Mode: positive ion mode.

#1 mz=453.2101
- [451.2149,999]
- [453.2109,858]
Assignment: Composition C18H38KO10+; not identified further. This ion alone may not settle the call. Retention 2.6 min.

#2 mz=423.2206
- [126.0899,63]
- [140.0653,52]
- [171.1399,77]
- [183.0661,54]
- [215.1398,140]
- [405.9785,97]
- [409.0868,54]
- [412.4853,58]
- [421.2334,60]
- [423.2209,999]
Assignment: Tentative composition C26H32ClN2O+. This scan alone may not settle the call. Retention 2.4 min.

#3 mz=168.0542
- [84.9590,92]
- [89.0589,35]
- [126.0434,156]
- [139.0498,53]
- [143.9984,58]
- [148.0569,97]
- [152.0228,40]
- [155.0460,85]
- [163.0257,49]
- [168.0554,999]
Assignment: Precursor loses C2H2O to 126.0434. Small ions: 139.0498 C6H7N2O2+, 89.0589 C4H9O2+. Often a marker: 89.0589 (polyethylene glycol unit); isomers are possible. No confident formula. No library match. Retention 2.2 min.

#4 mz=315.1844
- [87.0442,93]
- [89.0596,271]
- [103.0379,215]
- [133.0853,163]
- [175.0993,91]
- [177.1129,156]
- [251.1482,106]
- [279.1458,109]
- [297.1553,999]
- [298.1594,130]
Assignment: Reads as magnesium adduct ion (MgC15H31O3S+). Retention 2.2 min.

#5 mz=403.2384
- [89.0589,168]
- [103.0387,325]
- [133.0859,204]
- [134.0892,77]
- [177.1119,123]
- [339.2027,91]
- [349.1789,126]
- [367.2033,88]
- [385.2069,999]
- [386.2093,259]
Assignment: Reads as magnesium adduct ion (MgC14H36N4O6Na+). Retention 2.6 min.

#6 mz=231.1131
- [130.0690,107]
- [144.0684,77]
- [156.0772,73]
- [158.0969,999] C11H12N+ loss of C2H3NO2
- [159.0936,165]
- [168.0826,159]
- [185.1041,77]
- [188.0746,294]
- [214.0850,340] C13H12NO2+ loss of NH3
- [231.1119,926] C13H15N2O2+ (precursor)
Assignment: [M+H]+ of C13H14N2O2; best candidate, uncertain: Tetrahydroharman-3-carboxylic acid, CC1NC(C(=O)O)Cc2c1[nH]c1ccccc21. Likely class: Harmala alkaloids. This scan alone may not settle the call. Retention 2.3 min.
Candidates for C13H14N2O2 [M+H]+, with the chance of each: Tetrahydroharman-3-carboxylic acid, CC1NC(C(=O)O)Cc2c1[nH]c1ccccc21 70%; not listed 30%

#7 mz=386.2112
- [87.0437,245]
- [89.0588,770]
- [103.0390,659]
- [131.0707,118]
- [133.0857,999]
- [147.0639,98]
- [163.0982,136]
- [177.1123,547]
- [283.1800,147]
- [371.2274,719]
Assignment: Reads as magnesium adduct ion (MgC13H34N2O9+). Retention 2.6 min.

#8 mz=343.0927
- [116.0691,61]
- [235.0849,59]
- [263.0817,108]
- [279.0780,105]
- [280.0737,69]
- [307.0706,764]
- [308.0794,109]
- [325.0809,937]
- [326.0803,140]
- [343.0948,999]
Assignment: Precursor loses H2O to 325.0809, 2 H2O to 307.0706, CH2O2 + H2O to 279.0780. Candidate ion formulas, none certain: C17H15N2O6+ (score 0.85, explains 67%). Top candidate: [M+H]+ of C17H14N2O6. Assuming C17H15N2O6+: fragment formulas: 325.0809 C17H13N2O5+, 307.0706 C17H11N2O4+, 279.0780 C16H11N2O3+, 263.0817 C16H11N2O2+, 235.0849 C15H11N2O+. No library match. Retention 2.3 min.

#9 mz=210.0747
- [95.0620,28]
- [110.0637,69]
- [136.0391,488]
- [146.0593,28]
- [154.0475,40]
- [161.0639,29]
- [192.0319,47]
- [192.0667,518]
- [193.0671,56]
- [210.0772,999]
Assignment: Tentative composition C10H12NO4+. This scan alone may not settle the call. Retention 2.6 min.

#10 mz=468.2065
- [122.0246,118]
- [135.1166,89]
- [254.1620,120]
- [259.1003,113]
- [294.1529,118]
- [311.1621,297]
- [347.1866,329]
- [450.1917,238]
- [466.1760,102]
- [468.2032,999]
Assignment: Small ions: 135.1166 C10H15+. No confident formula. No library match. Retention 2.6 min.

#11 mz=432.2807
- [89.0591,277] C4H9O2+
- [133.0857,313] C6H13O3+
- [177.1117,155] C8H17O4+
- [221.1393,56] C10H21O5+
- [371.2278,31]
- [415.2540,999] C18H39O10+ loss of NH3
- [416.2573,167]
- [417.2596,34]
- [432.2814,333] C18H42NO10+ (precursor)
Assignment: Likely Nonaethylene glycol, OCCOCCOCCOCCOCCOCCOCCOCCOCCO (C18H38O10, [M+NH4]+). Likely class: Organooxygen compounds. Retention 2.6 min.
Candidates for C18H38O10 [M+NH4]+, with the chance of each: Nonaethylene glycol, OCCOCCOCCOCCOCCOCCOCCOCCOCCO 87%; not listed 13%

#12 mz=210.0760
- [110.0619,24]
- [136.0388,447] C7H6NO2+ loss of C3H6O2
- [137.0434,29]
- [154.0511,28]
- [161.0653,41]
- [166.0833,46]
- [183.0781,41]
- [192.0655,579] C10H10NO3+ loss of H2O
- [193.0714,55]
- [210.0768,999] C10H12NO4+ (precursor)
Assignment: Likely 2-hydroxy-5-(propanoylamino)benzoic acid, CCC(=O)Nc1ccc(O)c(C(=O)O)c1 (C10H11NO4, [M+H]+). Likely class: Benzene and substituted derivatives. This scan alone may not settle the call. Retention 2.5 min.
Candidates for C10H11NO4 [M+H]+, with the chance of each: 2-hydroxy-5-(propanoylamino)benzoic acid, CCC(=O)Nc1ccc(O)c(C(=O)O)c1 74%; not listed 26%

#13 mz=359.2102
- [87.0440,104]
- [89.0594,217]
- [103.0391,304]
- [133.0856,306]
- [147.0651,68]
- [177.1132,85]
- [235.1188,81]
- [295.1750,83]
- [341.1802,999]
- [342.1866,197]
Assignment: Reads as magnesium adduct ion (MgC17H35O4S+). Retention 2.4 min.

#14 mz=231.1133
- [130.0665,128]
- [142.0638,73]
- [143.0732,115] C10H9N+•
- [144.0828,100]
- [158.0961,999] C11H12N+ loss of C2H3NO2
- [168.0828,84]
- [188.0716,317] C11H10NO2+ loss of C2H5N
- [212.0364,94]
- [214.0857,366] C13H12NO2+ loss of NH3
- [231.1135,537] C13H15N2O2+ (precursor)
Assignment: [M+H]+ of C13H14N2O2; best candidate, uncertain: Tetrahydroharman-3-carboxylic acid, CC1NC(C(=O)O)Cc2c1[nH]c1ccccc21. Likely class: Harmala alkaloids. This scan alone may not settle the call. Retention 2.2 min.
Candidates for C13H14N2O2 [M+H]+, with the chance of each: Tetrahydroharman-3-carboxylic acid, CC1NC(C(=O)O)Cc2c1[nH]c1ccccc21 70%; not listed 30%

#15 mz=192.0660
- [128.0492,93] C9H6N+ loss of CH2O2 + H2O
- [146.0598,999] C9H8NO+ loss of CH2O2
- [147.0632,71]
- [174.0538,325] C10H8NO2+ loss of H2O
- [192.0644,203] C10H10NO3+ (precursor)
Assignment: Likely (2-oxo-2,3-dihydro-1H-indol-3-yl)acetic acid, O=C(O)CC1C(O)=Nc2ccccc21 (C10H9NO3, [M+H]+). Likely class: Indoles and derivatives. Retention 2.5 min.
Candidates for C10H9NO3 [M+H]+, with the chance of each: (2-oxo-2,3-dihydro-1H-indol-3-yl)acetic acid, O=C(O)CC1C(O)=Nc2ccccc21 78%; 4-hydroxy-1,2-dihydroquinoline-2-carboxylic acid, O=C(O)C1C=C(O)c2ccccc2N1 3%; not listed 19%

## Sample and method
Organism: Homo sapiens
MS platform: maXis
Study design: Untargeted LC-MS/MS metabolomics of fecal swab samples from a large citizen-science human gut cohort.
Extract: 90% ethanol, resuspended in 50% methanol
Material: feces
Clinical group: unhealthy (not otherwise specified)
Title: AmericanGut3K dataset
Repository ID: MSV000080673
